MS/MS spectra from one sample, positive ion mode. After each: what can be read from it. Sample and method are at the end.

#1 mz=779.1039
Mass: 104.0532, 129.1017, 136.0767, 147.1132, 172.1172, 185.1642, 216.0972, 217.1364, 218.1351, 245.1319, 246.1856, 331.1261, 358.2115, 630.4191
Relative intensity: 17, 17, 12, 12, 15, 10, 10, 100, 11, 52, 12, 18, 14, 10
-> Fragments with one fitting formula: 147.1132 C6H15N2O2+. No confident formula. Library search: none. RT = 4.4 min

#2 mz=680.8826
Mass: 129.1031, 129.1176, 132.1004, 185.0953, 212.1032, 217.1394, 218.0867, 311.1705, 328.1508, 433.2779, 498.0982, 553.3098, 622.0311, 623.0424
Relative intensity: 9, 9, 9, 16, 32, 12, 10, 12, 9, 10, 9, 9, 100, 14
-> No confident formula. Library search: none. RT = 4.4 min

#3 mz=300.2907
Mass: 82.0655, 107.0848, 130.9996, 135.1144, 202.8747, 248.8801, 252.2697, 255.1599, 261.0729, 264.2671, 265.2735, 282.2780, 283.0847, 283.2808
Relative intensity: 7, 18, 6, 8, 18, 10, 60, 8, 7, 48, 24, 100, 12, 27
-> Ion formula C18H38NO2+; adduct and structure open. A better scan would help confirm this. RT = 6.0 min

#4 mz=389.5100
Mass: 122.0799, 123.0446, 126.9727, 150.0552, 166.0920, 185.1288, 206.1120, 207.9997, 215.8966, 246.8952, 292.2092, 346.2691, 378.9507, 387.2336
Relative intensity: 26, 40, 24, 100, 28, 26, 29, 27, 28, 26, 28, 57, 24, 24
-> Fragments with one fitting formula: 123.0446 C7H7O2+. No confident formula. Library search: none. RT = 7.7 min

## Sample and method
Organism or sample type: Mus musculus
MS platform: impact
Method: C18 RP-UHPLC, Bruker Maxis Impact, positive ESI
Material: caecum tissue
Health: healthy
Extract: methanol-water (1:1)
Project: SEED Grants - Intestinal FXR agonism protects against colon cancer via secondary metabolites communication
